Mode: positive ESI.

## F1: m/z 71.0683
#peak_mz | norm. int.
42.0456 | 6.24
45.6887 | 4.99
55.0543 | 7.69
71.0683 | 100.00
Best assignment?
Ion formula C4H8N+; adduct and structure open. The selected precursor is its M+1 isotope peak. RT 907 s. CE 50.

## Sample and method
Organism: Escherichia coli
Mass spectrometer: Thermo Orbitrap Exploris 240
Material: culture supernatant
Time: 2 h
Strain: clinical isolate
Treatment: untreated growth control
Sample: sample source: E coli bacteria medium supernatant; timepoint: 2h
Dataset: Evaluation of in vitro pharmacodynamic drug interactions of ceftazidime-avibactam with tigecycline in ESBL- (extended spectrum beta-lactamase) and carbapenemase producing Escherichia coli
